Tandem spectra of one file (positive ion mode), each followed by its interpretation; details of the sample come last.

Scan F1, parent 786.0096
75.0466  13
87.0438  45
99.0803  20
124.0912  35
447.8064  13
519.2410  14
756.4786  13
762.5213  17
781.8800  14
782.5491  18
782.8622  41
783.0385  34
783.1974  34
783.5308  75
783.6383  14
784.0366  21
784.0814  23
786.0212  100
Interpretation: By mass alone: 99.0803 C6H11O+, 87.0438 C4H7O2+. Formula: undetermined. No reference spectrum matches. It comes off at 10.7 min.

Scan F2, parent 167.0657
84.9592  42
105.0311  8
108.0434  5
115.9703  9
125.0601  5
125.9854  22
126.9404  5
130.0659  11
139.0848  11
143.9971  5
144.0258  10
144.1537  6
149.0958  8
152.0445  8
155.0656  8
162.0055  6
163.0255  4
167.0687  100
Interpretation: Formula: undetermined. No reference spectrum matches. It comes off at 0.7 min.

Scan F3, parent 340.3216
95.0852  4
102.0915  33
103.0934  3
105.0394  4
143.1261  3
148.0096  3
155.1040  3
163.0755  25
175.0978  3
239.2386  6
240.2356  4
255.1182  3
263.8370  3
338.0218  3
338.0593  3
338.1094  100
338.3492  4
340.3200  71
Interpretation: Ion formula probably C21H42NO2+. It comes off at 7.7 min.

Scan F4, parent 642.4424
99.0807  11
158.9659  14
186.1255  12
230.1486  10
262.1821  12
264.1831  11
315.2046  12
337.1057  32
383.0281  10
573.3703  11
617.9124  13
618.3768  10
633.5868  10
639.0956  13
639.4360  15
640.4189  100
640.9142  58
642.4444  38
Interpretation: By mass alone: 99.0807 C6H11O+. Formula: undetermined. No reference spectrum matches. It comes off at 10.6 min.

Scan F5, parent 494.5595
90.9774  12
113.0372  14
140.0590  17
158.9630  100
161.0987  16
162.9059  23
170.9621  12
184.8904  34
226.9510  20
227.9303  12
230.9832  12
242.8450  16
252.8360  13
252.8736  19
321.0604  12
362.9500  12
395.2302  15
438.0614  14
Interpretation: Reads as inorganic or metal-containing ion. (p = 0.65). It comes off at 11.0 min.

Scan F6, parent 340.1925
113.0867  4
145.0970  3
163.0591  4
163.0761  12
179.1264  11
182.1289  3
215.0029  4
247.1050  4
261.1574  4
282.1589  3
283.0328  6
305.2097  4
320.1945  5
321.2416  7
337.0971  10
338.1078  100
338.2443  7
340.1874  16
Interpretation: Ion formula probably C21H26NO3+. A better scan would help confirm this. Much of the strong signal is not assigned to this ion. It comes off at 5.8 min.

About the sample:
Source: Homo sapiens
MS platform: maXis
This injection: material: feces
Title: Danone fermentation study
